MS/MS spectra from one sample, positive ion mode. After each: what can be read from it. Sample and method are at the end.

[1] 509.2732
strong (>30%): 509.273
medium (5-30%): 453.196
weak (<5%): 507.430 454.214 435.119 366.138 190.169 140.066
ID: Tentative composition C29H43NaO4P+. Another ion of the same compound would help confirm this. tR 426 s.

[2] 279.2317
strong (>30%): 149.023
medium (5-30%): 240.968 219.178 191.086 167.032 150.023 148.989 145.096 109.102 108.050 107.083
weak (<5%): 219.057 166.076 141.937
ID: Ion formula C18H31O2+; adduct and structure open. A better scan would help confirm this. Much of the strong signal is not assigned to this ion. tR 420 s.

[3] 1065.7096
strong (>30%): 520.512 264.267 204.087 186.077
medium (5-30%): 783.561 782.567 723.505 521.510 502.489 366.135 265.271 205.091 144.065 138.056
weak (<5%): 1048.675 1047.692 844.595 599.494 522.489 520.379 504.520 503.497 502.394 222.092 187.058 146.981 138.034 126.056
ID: Tentatively CCCCCCCCCCCCCC=CC(O)C(COC1OC(CO)C(OC2OC(CO)C(O)C(OC3OC(CO)C(O)C(O)C3NC(C)=O)C2O)C(O)C1O)NC(=O)CCCCCCCCCCCCCCC or a related isomer (C54H100N2O18, [M+H]+). Class: Sphingolipids. A better scan would help confirm this. tR 490 s.
Structure candidates for C54H100N2O18 [M+H]+, most likely first: CCCCCCCCCCCCCC=CC(O)C(COC1OC(CO)C(OC2OC(CO)C(O)C(OC3OC(CO)C(O)C(O)C3NC(C)=O)C2O)C(O)C1O)NC(=O)CCCCCCCCCCCCCCC: 0.16; GA2 d18:1/16:0, CCCCCCCCCCCCCC=CC(O)C(COC1OC(CO)C(OC2OC(CO)C(OC3OC(CO)C(O)C(O)C3NC(C)=O)C(O)C2O)C(O)C1O)NC(=O)CCCCCCCCCCCCCCC: 0.15; other: 0.69
Peak formulas, by exact mass: m/z 144.065 C6H10NO3+; m/z 186.077 C8H12NO4+; m/z 204.087 C8H14NO5+; m/z 264.267 C18H34N+; m/z 366.135 C21H20NO5+; m/z 782.567 C40H80NO13+

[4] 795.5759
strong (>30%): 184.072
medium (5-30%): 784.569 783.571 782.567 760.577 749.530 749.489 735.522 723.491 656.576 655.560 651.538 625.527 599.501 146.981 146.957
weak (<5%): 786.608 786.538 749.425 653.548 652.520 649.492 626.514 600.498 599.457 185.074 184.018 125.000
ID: Tentative composition C45H81NO8P+. tR 502 s.

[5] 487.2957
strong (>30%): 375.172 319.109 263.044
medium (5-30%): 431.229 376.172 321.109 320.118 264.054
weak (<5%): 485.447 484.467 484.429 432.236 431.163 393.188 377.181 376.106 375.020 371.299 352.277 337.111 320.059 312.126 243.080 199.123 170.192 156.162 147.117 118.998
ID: Tentatively CC(C)(C)c1cc2c(c(C(C)(C)C)c1)OP(=O)(O)Oc1c(cc(C(C)(C)C)cc1C(C)(C)C)C2 (C29H43O4P, [M+H]+). Class: Organic phosphoric acids and derivatives. tR 426 s.
Structure candidates for C29H43O4P [M+H]+, most likely first: CC(C)(C)c1cc2c(c(C(C)(C)C)c1)OP(=O)(O)Oc1c(cc(C(C)(C)C)cc1C(C)(C)C)C2: 0.57; other: 0.43
Peak formulas, by exact mass: m/z 263.044 C13H12O4P+; m/z 319.109 C17H20O4P+; m/z 375.172 C21H28O4P+

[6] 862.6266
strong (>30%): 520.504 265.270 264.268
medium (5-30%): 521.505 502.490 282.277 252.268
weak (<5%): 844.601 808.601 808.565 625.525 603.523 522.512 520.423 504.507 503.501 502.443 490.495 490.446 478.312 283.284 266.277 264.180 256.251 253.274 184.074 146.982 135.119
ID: A weak lead: Hex2Cer 34:1;O2, C46H87NO13, [M+H]+. tR 504 s.
Peak formulas, by exact mass: m/z 252.268 C17H34N+; m/z 264.268 C18H34N+; m/z 282.277 C18H36NO+; m/z 520.504 C34H66NO2+

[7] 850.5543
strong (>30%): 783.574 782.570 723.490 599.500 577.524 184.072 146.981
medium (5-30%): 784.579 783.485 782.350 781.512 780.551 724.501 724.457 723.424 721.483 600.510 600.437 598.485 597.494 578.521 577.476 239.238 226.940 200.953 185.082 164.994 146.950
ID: Tentative composition C45H82NNaO10P+. Another ion of the same compound would help confirm this. tR 504 s.
Peak formulas, by exact mass: m/z 146.981 C2H5NaO4P+; m/z 200.953 C4H3NaO6P+; m/z 239.238 C16H31O+; m/z 723.424 C37H65NaO10P+

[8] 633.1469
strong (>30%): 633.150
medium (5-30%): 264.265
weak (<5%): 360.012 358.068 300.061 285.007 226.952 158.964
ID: Reads as siloxane background ion. A better scan would help confirm this. tR 492 s.

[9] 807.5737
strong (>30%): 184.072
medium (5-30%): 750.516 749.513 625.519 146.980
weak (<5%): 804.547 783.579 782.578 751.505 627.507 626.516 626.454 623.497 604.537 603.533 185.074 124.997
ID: Likely the lipid PC 38:6 (C46H80NO8P, [M+H]+). What was isolated is the M+1 isotope of that ion. tR 508 s.

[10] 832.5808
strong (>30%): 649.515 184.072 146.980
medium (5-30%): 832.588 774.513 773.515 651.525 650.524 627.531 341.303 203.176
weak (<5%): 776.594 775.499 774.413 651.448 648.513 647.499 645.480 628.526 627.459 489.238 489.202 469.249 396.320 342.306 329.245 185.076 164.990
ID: Tentative composition C46H84NNaO8P+. Class: Glycerophospholipids. tR 484 s.
Peak formulas, by exact mass: m/z 146.980 C2H5NaO4P+; m/z 341.303 C21H41O3+; m/z 832.588 precursor

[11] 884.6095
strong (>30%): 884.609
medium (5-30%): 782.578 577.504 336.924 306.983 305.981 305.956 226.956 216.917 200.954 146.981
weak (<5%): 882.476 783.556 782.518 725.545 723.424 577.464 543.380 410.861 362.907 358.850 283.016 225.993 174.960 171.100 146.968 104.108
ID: Likely the lipid Hex2Cer 34:1;O2 (C46H87NO13, [M+Na]+). Another ion of the same compound would help confirm this. tR 504 s.
Peak formulas, by exact mass: m/z 104.108 C5H14NO+; m/z 225.993 C6H5NNaO7+; m/z 577.464 C32H65O8+; m/z 577.504 C33H69O7+; m/z 884.609 precursor

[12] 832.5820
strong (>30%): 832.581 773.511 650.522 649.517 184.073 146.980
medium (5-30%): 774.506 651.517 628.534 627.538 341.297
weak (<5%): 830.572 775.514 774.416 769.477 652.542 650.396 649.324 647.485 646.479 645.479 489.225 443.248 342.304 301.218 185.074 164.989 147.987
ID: Tentative composition C46H84NNaO8P+. Class: Glycerophospholipids. tR 453 s.
Peak formulas, by exact mass: m/z 146.980 C2H5NaO4P+; m/z 773.511 C43H75NaO8P+; m/z 774.506 C42H74NNaO8P+; m/z 832.581 precursor

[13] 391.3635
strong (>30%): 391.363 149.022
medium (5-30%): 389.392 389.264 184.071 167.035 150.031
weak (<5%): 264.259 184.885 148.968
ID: Ion formula C23H48N2NaO+; adduct and structure open. Another ion of the same compound would help confirm this. tR 496 s.

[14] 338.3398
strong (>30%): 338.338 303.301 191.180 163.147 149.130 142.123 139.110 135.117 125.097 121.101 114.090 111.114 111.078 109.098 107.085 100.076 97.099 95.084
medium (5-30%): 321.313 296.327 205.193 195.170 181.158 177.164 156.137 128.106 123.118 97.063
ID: C22H44NO+; most likely C22H43NO as [M+H]+. No structure assigned. Class: Fatty Acyls. tR 497 s.
Peak formulas, by exact mass: m/z 95.084 C7H11+; m/z 97.063 C6H9O+; m/z 100.076 C5H10NO+; m/z 107.085 C8H11+; m/z 114.090 C6H12NO+; m/z 121.101 C9H13+; m/z 123.118 C9H15+; m/z 125.097 C8H13O+; m/z 128.106 C7H14NO+; m/z 135.117 C10H15+; m/z 139.110 C9H15O+; m/z 142.123 C8H16NO+; m/z 156.137 C9H18NO+; m/z 163.147 C12H19+; m/z 177.164 C13H21+; m/z 181.158 C12H21O+; m/z 296.327 C20H42N+; m/z 321.313 C22H41O+; m/z 338.338 precursor

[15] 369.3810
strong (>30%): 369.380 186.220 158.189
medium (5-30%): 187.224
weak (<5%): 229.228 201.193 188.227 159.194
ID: Likely 1-decyl-3-dodecylurea, CCCCCCCCCCCCNC(=O)NCCCCCCCCCC or a close isomer (C23H48N2O, [M+H]+). tR 495 s.
Structure candidates for C23H48N2O [M+H]+, most likely first: 1-decyl-3-dodecylurea, CCCCCCCCCCCCNC(=O)NCCCCCCCCCC: 0.78; other: 0.22
Peak formulas, by exact mass: m/z 158.189 C10H24N+; m/z 186.220 C12H28N+; m/z 229.228 C13H29N2O+; m/z 369.380 precursor

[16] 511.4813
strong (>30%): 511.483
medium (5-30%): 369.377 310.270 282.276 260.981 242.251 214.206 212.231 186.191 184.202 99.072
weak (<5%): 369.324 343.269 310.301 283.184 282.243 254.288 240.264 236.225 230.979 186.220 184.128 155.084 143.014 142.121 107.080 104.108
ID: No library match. Formula: undetermined. Small ions: 107.080 C3H11N2O2+, 104.108 C5H14NO+. Possible markers: 104.108 (choline). tR 450 s.

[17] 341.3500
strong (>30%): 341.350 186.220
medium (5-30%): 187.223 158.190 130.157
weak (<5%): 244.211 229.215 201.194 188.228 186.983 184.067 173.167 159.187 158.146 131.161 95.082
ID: Tentative composition C21H45N2O+. Class: Organic carbonic acids and derivatives. A better scan would help confirm this. tR 469 s.
Structure candidates for C21H44N2O [M+H]+, most likely first: 1-dodecyl-3-octylurea, CCCCCCCCCCCCNC(=O)NCCCCCCCC: 0.16; other: 0.84
Peak formulas, by exact mass: m/z 158.190 C10H24N+; m/z 186.220 C12H28N+; m/z 341.350 precursor

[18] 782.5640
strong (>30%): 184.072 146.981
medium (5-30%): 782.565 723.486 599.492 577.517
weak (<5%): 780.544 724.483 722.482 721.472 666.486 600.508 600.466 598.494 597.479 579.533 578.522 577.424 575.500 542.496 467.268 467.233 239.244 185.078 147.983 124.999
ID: Tentative composition C42H82NNaO8P+. Class: Glycerophospholipids. tR 421 s.
Peak formulas, by exact mass: m/z 146.981 C2H5NaO4P+; m/z 723.486 C39H73NaO8P+; m/z 782.565 precursor

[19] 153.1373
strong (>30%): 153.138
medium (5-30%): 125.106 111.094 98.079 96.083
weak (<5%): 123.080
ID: Ion formula C9H17N2+; adduct and structure open. A better scan would help confirm this. tR 516 s.

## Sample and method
Source given for the study: animalia
Instrument: maXis
Preparation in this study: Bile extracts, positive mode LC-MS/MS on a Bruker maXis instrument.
Method: positive mode LC-MS/MS, maXis
Material: bile
Dataset: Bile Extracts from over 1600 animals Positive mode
Keywords: Bile Acids, Animals, Bile Salts
